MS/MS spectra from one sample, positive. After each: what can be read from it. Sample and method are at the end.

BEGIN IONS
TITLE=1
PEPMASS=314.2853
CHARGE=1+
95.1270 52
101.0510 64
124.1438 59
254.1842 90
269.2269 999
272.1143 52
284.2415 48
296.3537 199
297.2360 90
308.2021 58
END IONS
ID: Ion formula probably C22H36N+. (p = 0.51). Eluted at 13.3 min.
Peaks:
- 269.2269 C20H29+ (loss of C2H7N)

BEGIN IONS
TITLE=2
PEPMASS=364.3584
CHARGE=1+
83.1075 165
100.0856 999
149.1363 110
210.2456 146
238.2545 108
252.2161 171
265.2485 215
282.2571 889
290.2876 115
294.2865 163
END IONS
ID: Ion formula probably C24H46NO+. This scan alone may not settle the call. Some main peaks are unassigned, so the spectrum may be mixed. Eluted at 13.2 min.

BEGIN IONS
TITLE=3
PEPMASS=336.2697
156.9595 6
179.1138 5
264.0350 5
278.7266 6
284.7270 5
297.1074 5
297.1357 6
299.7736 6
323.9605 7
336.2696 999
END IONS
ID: Ion formula probably C24H34N+. This scan alone may not settle the call. Eluted at 13.3 min.

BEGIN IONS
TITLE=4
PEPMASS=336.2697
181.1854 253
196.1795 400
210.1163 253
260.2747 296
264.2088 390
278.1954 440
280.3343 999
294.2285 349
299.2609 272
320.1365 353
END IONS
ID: Ion formula probably C24H34N+. Some main peaks are unassigned, so the spectrum may be mixed. Eluted at 13.3 min.

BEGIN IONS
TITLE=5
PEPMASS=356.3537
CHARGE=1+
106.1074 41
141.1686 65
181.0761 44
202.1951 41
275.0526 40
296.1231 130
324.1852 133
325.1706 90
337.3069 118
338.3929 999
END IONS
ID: Ion formula probably C22H46NO2+. Some main peaks are unassigned, so the spectrum may be mixed. Eluted at 13.0 min.

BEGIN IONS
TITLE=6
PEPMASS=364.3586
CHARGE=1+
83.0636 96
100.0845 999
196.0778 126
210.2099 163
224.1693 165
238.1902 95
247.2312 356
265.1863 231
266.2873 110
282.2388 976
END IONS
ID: Ion formula probably C24H46NO+. This scan alone may not settle the call. Some main peaks are unassigned, so the spectrum may be mixed. Eluted at 13.0 min.

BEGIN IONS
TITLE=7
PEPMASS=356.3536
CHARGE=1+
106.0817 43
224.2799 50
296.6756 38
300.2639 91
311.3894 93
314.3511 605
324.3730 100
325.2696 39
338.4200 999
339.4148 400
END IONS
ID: Ion formula probably C22H46NO2+. Some main peaks are unassigned, so the spectrum may be mixed. Eluted at 13.4 min.

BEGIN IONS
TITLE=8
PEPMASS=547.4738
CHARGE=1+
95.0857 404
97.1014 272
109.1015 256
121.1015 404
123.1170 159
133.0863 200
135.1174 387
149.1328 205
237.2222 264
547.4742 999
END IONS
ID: Ion formula probably C35H63O4+. Eluted at 13.1 min.
Peaks:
- 547.4742 precursor
- 237.2222 C16H29O+
- 149.1328 C11H17+
- 135.1174 C10H15+
- 123.1170 C9H15+
- 121.1015 C9H13+
- 109.1015 C8H13+
- 97.1014 C7H13+
- 95.0857 C7H11+

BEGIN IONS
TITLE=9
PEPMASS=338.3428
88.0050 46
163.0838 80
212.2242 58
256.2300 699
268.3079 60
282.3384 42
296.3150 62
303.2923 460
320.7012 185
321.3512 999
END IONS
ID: The ion is C22H44NO+. This scan alone may not settle the call. Some main peaks are unassigned, so the spectrum may be mixed. Eluted at 13.2 min.

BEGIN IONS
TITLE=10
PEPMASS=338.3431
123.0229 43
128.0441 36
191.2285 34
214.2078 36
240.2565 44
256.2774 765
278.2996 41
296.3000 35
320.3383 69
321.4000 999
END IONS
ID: Ion formula probably C22H44NO+. This scan alone may not settle the call. Some main peaks are unassigned, so the spectrum may be mixed. Eluted at 13.0 min.

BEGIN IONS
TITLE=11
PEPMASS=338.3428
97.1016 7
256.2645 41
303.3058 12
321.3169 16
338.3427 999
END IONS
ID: Ion C22H44NO+, likely [M+H]+ of C22H43NO; structure open. (p = 0.78). Eluted at 13.2 min.
Peaks:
- 338.3427 precursor
- 321.3169 C22H41O+ (loss of NH3)
- 303.3058 C22H39+ (loss of H2O + NH3)
- 256.2645 C16H34NO+ (loss of C6H10)
- 97.1016 C7H13+

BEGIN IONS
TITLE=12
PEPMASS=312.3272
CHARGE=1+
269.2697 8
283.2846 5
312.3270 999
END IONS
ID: Ion formula probably C20H42NO+. This scan alone may not settle the call. Eluted at 13.2 min.

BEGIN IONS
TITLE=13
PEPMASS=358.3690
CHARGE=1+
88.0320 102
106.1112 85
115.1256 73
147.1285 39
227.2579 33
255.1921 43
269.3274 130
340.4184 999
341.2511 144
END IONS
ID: Ion formula probably C22H48NO2+. Eluted at 13.1 min.

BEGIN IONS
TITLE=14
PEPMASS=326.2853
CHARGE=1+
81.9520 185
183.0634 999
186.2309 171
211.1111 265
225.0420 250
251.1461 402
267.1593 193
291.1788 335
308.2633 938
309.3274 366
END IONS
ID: Ion formula probably C23H36N+. This scan alone may not settle the call. Some main peaks are unassigned, so the spectrum may be mixed. Eluted at 13.4 min.

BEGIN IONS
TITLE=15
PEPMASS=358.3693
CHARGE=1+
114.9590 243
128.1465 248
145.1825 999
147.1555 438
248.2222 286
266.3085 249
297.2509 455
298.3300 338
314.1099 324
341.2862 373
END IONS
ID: Ion formula probably C22H48NO2+. This scan alone may not settle the call. Eluted at 13.2 min.

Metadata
Source: Homo sapiens
Instrument: LTQ Orbitrap Velos
Run details: time: 48 h; material: cells; treatment: GFP plasmid; strain: HEK293T
Data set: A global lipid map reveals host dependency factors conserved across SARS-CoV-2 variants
